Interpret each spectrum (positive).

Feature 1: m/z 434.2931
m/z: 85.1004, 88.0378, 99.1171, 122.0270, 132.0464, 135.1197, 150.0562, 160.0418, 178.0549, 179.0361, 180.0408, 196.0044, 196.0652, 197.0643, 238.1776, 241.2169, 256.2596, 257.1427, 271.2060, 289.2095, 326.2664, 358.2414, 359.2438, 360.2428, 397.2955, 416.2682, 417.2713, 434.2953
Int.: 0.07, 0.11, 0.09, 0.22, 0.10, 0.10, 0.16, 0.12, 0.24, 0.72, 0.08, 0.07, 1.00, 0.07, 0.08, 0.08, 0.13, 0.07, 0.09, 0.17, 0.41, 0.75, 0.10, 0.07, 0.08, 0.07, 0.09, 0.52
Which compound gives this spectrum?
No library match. No formula scored well. Small ions: 99.1171 C7H15+, 85.1004 C6H13+. Retention 6.2 min.

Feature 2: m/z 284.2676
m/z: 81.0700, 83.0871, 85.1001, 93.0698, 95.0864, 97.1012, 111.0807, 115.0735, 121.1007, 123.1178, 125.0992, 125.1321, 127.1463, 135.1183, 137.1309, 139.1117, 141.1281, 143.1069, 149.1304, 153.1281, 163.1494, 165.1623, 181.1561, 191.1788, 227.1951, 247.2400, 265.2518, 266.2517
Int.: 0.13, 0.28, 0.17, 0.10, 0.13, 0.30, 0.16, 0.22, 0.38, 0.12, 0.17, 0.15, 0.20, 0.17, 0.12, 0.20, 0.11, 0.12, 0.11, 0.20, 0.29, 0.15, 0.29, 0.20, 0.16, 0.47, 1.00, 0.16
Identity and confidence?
Tentative composition C18H35O2+. The selected precursor is its M+1 isotope peak. Retention 6.3 min.

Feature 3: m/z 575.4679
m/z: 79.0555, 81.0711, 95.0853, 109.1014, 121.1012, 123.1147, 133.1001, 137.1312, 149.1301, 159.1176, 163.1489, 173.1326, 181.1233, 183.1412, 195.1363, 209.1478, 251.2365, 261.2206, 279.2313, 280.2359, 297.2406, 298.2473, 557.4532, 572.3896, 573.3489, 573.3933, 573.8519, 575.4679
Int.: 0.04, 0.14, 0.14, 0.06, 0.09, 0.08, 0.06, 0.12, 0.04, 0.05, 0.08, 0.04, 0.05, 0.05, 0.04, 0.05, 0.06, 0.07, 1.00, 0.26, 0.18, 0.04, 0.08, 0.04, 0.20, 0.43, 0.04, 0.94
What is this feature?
The ion is C36H63O5+. Another ion of the same compound would help confirm this. Retention 6.3 min.

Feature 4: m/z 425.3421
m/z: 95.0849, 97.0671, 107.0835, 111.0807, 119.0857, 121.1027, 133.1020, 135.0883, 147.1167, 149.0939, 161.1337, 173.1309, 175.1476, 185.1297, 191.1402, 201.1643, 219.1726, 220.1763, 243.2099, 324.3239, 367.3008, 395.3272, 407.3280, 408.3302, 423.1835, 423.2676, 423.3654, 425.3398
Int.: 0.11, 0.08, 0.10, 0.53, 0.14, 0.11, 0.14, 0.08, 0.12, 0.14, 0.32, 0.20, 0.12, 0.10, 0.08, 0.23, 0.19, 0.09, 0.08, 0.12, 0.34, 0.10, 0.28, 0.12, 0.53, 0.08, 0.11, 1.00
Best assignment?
The ion is C29H45O2+. Retention 6.3 min.

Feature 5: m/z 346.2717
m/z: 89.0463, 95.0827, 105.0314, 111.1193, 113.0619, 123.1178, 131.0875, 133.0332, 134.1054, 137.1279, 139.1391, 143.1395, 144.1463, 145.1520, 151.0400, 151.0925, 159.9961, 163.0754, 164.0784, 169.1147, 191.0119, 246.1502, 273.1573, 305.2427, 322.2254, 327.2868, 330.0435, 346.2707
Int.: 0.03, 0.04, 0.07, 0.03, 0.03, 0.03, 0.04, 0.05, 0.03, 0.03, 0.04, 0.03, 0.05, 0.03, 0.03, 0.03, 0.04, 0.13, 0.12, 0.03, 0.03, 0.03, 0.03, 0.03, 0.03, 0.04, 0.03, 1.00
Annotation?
The ion is C20H37NNaO2+. Another ion of the same compound would help confirm this. Retention 6.4 min.

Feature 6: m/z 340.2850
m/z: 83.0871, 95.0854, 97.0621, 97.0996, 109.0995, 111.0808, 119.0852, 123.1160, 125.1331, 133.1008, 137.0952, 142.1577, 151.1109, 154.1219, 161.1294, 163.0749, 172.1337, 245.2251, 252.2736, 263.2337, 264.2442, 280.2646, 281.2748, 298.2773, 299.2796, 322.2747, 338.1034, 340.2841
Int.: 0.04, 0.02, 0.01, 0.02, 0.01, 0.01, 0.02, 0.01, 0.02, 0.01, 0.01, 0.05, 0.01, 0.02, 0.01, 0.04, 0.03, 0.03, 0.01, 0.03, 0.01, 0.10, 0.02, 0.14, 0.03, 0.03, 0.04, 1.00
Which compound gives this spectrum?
The ion is C20H38NO3+. Retention 6.6 min.

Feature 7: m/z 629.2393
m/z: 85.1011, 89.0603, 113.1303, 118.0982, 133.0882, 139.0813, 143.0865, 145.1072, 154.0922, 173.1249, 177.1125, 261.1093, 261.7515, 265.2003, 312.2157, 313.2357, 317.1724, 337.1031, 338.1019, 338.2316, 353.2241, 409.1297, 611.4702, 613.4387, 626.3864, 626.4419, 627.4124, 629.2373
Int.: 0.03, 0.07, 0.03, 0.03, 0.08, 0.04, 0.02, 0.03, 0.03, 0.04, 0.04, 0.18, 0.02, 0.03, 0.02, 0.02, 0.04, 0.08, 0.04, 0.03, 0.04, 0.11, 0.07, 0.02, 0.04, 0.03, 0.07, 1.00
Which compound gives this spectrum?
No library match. No formula scored well. Small ions: 118.0982 C4H12N3O+, 89.0603 C4H9O2+, 85.1011 C6H13+. Retention 6.9 min.

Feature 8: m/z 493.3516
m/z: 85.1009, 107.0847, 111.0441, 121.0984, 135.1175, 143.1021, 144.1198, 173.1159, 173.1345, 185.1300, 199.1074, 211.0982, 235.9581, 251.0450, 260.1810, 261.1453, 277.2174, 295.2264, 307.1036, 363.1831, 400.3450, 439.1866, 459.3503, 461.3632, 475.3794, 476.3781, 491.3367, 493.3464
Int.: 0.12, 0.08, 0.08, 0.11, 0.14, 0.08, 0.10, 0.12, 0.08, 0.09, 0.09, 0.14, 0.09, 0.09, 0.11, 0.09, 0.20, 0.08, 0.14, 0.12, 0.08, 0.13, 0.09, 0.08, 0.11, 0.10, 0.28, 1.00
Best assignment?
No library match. No formula scored well. Small ions: 135.1175 C10H15+, 111.0441 C6H7O2+, 107.0847 C8H11+, 85.1009 C6H13+. Retention 7.3 min.

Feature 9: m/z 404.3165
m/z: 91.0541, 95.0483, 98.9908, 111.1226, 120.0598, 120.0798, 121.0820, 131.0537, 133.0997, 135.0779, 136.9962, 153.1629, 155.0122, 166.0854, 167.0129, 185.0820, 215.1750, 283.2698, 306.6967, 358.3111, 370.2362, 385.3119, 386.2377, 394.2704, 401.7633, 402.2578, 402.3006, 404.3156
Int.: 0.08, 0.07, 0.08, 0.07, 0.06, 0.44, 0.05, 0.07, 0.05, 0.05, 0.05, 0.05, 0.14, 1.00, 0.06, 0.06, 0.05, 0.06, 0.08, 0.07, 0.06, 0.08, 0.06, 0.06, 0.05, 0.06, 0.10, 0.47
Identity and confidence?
[M+H]+ of C25H41NO3; a weak lead is Phe-C16:0, CCCCCCCCCCCCCCCC(=O)NC(Cc1ccccc1)C(=O)O or something close to it. Likely class: Carboxylic acids and derivatives. Retention 7.5 min.
Peaks:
m/z 404.3156 C25H42NO3+ precursor
m/z 358.3111 C24H40NO+
m/z 166.0854 C9H12NO2+
m/z 153.1629 C11H21+
m/z 95.0483 C6H7O+
m/z 91.0541 C7H7+
Structure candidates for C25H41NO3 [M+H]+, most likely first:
Phe-C16:0, CCCCCCCCCCCCCCCC(=O)NC(Cc1ccccc1)C(=O)O: 0.15
other: 0.85

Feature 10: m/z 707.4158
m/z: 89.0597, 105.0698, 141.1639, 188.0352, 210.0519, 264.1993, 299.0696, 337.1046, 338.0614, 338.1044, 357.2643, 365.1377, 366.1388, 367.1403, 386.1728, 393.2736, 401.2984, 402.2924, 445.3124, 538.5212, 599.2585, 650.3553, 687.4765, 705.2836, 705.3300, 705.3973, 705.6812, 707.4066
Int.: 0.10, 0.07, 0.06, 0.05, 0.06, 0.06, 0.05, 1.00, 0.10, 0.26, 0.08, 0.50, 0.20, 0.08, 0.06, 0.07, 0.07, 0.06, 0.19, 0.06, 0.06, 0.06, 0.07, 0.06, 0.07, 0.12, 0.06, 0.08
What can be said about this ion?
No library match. No formula scored well. Small ions: 141.1639 C10H21+, 105.0698 C8H9+, 89.0597 C4H9O2+. Retention 7.8 min.

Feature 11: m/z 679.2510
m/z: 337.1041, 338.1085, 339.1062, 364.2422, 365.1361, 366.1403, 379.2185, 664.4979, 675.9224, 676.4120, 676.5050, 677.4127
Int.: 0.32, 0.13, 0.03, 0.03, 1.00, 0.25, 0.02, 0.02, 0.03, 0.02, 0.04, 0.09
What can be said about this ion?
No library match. Ranked ion formulas (unconfirmed): C35H39N2O12+, score 0.09. Retention 7.8 min.

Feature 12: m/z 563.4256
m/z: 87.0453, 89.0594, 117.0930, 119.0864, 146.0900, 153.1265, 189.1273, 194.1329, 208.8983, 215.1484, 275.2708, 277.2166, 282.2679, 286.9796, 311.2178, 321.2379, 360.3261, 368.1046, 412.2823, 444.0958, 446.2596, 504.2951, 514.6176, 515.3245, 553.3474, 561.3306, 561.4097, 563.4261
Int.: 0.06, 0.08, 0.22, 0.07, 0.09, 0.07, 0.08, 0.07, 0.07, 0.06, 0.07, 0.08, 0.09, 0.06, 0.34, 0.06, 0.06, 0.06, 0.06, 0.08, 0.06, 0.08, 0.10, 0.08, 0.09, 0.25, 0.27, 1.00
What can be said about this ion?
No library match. No formula scored well. Small ions: 119.0864 C9H11+, 89.0594 C4H9O2+. Retention 7.9 min.

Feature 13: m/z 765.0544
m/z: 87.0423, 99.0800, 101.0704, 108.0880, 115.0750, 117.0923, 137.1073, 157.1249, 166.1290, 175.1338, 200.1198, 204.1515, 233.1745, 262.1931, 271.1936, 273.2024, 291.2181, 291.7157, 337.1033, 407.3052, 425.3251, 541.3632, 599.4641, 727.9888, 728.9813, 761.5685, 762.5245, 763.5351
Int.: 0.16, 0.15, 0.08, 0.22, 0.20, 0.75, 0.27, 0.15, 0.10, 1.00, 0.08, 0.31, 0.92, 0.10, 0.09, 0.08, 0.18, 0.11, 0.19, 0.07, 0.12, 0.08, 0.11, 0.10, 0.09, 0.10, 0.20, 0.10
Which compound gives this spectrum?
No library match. No formula scored well. Small ions: 137.1073 C8H13N2+, 101.0704 C4H9N2O+. Retention 8.6 min.

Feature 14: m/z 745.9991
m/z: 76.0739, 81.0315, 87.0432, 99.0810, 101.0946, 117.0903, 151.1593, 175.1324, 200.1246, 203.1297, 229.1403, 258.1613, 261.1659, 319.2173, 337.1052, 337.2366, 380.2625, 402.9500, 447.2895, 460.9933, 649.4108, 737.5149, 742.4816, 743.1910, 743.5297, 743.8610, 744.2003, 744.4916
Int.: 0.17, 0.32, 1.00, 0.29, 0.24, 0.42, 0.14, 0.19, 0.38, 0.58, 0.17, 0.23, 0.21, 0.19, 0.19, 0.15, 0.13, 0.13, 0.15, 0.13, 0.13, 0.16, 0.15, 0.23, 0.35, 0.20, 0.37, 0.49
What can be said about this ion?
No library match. No formula scored well. Small ions: 99.0810 C6H11O+, 87.0432 C4H7O2+. Retention 8.8 min.

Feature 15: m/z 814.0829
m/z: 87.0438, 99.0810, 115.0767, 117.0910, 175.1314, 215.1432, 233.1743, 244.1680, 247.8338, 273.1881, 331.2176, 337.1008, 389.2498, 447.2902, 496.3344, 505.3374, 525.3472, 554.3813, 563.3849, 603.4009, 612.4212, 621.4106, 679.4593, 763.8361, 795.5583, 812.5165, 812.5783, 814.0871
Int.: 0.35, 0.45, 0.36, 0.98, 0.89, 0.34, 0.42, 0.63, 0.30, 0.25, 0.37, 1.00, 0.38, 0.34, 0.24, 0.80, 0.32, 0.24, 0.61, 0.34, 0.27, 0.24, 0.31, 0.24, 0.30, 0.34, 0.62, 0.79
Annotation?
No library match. No formula scored well. Small ions: 117.0910 C6H13O2+, 99.0810 C6H11O+, 87.0438 C4H7O2+. Retention 8.8 min.

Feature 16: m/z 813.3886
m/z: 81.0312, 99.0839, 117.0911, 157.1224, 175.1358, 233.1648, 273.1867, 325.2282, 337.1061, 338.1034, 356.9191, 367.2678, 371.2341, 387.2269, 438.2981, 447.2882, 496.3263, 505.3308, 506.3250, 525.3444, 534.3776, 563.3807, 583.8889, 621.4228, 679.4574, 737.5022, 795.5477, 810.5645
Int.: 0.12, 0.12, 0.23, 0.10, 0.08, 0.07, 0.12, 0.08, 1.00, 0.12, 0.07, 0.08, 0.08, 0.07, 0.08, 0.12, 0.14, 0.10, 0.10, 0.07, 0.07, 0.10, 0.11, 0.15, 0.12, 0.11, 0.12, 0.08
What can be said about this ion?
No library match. No formula scored well. Small ions: 157.1224 C9H17O2+, 117.0911 C6H13O2+. Retention 8.8 min.

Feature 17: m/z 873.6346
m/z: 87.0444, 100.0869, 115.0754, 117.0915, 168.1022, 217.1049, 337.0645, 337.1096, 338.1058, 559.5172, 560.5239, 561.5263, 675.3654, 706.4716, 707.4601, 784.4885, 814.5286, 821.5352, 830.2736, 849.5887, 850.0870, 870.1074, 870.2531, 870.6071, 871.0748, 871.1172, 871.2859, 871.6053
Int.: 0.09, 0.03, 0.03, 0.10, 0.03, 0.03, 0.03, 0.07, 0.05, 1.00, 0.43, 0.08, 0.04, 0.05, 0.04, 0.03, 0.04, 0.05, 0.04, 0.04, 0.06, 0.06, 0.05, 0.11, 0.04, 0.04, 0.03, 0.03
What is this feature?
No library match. No formula scored well. Small ions: 117.0915 C6H13O2+, 87.0444 C4H7O2+. Retention 10.5 min.

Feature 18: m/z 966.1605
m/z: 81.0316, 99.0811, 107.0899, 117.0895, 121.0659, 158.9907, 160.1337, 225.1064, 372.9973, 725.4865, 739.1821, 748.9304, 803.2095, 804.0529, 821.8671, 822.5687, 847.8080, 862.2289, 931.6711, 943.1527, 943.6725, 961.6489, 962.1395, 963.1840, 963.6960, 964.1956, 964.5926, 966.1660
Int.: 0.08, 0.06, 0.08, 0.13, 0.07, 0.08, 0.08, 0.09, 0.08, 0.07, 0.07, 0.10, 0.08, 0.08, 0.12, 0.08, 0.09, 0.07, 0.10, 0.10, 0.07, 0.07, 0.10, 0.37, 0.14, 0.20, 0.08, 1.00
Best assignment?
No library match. No formula scored well. Small ions: 160.1337 C8H18NO2+, 99.0811 C6H11O+. Retention 10.7 min.

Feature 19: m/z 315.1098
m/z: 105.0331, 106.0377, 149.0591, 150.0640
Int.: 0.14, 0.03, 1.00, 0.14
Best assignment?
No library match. Ranked ion formulas (unconfirmed): C15H15N4O4+, score 0.20. Retention 11.9 min.

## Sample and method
Species: Homo sapiens
Instrument: maXis
Material: feces
Data set: Danone fermentation study
Tags: fecal, fermentation, fermented foods
